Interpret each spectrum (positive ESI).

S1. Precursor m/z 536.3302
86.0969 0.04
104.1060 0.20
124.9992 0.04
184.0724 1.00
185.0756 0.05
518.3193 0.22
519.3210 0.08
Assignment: C26H51NO8P+; most likely C26H50NO8P as [M+H]+. No structure assigned. Class: Glycerophospholipids. RT = 323 s.
Peaks:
518.3193 = C26H49NO7P+
184.0724 = C5H15NO4P+
124.9992 = C2H6O4P+
104.1060 = C5H14NO+
86.0969 = C5H12N+

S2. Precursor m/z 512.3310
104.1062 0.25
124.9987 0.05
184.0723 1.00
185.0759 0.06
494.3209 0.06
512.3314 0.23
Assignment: A weak lead: LPC 16:0;O, C24H50NO8P, [M+H]+. RT = 329 s.
Peaks:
512.3314 = C24H51NO8P+ precursor
494.3209 = C24H49NO7P+
184.0723 = C5H15NO4P+
124.9987 = C2H6O4P+
104.1062 = C5H14NO+

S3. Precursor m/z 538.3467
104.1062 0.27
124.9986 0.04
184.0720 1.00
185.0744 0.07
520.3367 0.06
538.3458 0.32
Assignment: Probably LPC 18:1;O, C26H52NO8P, as [M+H]+. RT = 329 s.
Peaks:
538.3458 = C26H53NO8P+ precursor
520.3367 = C26H51NO7P+
184.0720 = C5H15NO4P+
124.9986 = C2H6O4P+
104.1062 = C5H14NO+

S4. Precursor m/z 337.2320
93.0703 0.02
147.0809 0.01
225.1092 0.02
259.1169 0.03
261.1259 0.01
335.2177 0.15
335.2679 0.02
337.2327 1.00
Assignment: Tentative composition C18H34NaO4+. This scan alone may not settle the call. RT = 347 s

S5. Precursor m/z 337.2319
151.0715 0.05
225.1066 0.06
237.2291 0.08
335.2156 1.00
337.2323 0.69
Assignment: Tentative composition C18H34NaO4+. This scan alone may not settle the call. RT = 348 s

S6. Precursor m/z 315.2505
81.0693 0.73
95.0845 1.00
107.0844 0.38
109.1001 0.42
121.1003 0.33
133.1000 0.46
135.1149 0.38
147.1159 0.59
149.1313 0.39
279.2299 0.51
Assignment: C18H35O4+; most likely C18H34O4 as [M+H]+. No structure assigned. RT = 354 s.
Ranked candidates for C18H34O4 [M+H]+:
10% 18-hydroxy-(9,10)-epoxy-octadecanoate, O=C(O)CCCCCCCC1OC1CCCCCCCCO
90% not listed
Peaks:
279.2299 = C18H31O2+
149.1313 = C11H17+
147.1159 = C11H15+
135.1149 = C10H15+
133.1000 = C10H13+
121.1003 = C9H13+
109.1001 = C8H13+
107.0844 = C8H11+
95.0845 = C7H11+
81.0693 = C6H9+

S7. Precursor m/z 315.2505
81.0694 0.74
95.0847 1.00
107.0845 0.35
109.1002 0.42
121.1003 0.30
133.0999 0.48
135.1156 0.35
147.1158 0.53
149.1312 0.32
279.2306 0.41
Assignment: Tentative composition C18H35O4+. Another ion of the same compound would help confirm this. RT = 355 s.
Peaks:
279.2306 = C18H31O2+
149.1312 = C11H17+
147.1158 = C11H15+
135.1156 = C10H15+
133.0999 = C10H13+
121.1003 = C9H13+
109.1002 = C8H13+
107.0845 = C8H11+
95.0847 = C7H11+
81.0694 = C6H9+

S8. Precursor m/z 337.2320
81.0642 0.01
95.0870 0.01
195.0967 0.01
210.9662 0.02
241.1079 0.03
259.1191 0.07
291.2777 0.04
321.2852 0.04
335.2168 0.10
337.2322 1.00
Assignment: Tentative composition C18H34NaO4+. This scan alone may not settle the call. RT = 356 s

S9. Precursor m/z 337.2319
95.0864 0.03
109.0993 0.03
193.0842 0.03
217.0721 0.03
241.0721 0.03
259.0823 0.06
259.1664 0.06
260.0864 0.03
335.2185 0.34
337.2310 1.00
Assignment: Tentative composition C18H34NaO4+. This scan alone may not settle the call. RT = 359 s

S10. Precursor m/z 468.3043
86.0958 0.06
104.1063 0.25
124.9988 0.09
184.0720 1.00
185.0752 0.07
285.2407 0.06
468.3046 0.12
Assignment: Tentative composition C22H47NO7P+. This scan alone may not settle the call. RT = 361 s.
Peaks:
468.3046 = C22H47NO7P+ precursor
285.2407 = C17H33O3+
184.0720 = C5H15NO4P+
124.9988 = C2H6O4P+
104.1063 = C5H14NO+
86.0958 = C5H12N+

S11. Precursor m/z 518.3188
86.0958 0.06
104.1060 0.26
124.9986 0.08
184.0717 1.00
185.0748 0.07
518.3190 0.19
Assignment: C26H49NO7P+; most likely C26H48NO7P as [M+H]+. No structure assigned. Class: Glycerophospholipids. RT = 366 s.
Peaks:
518.3190 = C26H49NO7P+ precursor
184.0717 = C5H15NO4P+
124.9986 = C2H6O4P+
104.1060 = C5H14NO+
86.0958 = C5H12N+

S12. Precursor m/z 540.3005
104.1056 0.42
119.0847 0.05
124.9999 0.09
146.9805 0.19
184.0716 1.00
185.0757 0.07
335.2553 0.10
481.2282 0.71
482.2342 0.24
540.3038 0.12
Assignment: Tentative composition C26H48NNaO7P+. Class: Glycerophospholipids. RT = 368 s.
Peaks:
540.3038 = C26H48NNaO7P+ precursor
481.2282 = C23H39NaO7P+
146.9805 = C2H5NaO4P+
119.0847 = C9H11+
104.1056 = C5H14NO+

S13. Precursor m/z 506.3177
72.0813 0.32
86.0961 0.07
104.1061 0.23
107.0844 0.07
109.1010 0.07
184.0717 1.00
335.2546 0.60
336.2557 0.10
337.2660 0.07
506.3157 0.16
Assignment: A weak lead: LPC 17:2, C25H48NO7P, [M+H]+. This scan alone may not settle the call. RT = 370 s.
Peaks:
335.2546 = C21H35O3+
184.0717 = C5H15NO4P+
109.1010 = C8H13+
107.0844 = C8H11+
104.1061 = C5H14NO+
86.0961 = C5H12N+
72.0813 = C4H10N+

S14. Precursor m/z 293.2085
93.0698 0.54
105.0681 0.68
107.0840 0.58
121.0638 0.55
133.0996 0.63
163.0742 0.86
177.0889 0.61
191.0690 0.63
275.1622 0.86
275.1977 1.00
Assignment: Tentative composition C18H29O3+. RT = 371 s.
Peaks:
275.1977 = C18H27O2+
177.0889 = C11H13O2+
163.0742 = C10H11O2+
133.0996 = C10H13+
121.0638 = C8H9O+
107.0840 = C8H11+
105.0681 = C8H9+
93.0698 = C7H9+

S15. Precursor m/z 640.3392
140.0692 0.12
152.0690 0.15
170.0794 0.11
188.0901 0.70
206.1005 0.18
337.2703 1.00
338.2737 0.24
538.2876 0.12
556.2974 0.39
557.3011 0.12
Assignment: C29H55NO12P+; most likely C29H54NO12P as [M+H]+. No structure assigned. Class: Glycerophospholipids. This scan alone may not settle the call. RT = 374 s.
Ranked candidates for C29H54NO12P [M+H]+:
36% CCCCCC=CCC=CCCCCCCCC(=O)OCC(O)COP(=O)(O)OCCNCC1(O)OCC(O)C(O)C1O
22% CCCCCC=CCC=CCCCCCCCC(=O)OC(CO)COP(=O)(O)OCCNCC1(O)OCC(O)C(O)C1O
5% Hexosyl LPE 18:2, CCCCCC=CCC=CCCCCCCCC(=O)OC(CO)COP(=O)(O)OCCNC1OC(CO)C(O)C(O)C1O
37% not listed
Peaks:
556.2974 = C28H47NO8P+
337.2703 = C21H37O3+
206.1005 = C8H16NO5+
188.0901 = C8H14NO4+
170.0794 = C8H12NO3+
152.0690 = C8H10NO2+
140.0692 = C7H10NO2+

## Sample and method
Source given for the study: food metagenome
Instrument: maXis
Preparation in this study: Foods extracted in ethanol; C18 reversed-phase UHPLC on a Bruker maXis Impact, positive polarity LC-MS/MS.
Extract: ethanol
Method: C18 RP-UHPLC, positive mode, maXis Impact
Dose: 1x dilution
Material: food
Title: FOOD Project - Plate 1
Keywords: Global FoodOmics, plate_1, simple and complex
Repository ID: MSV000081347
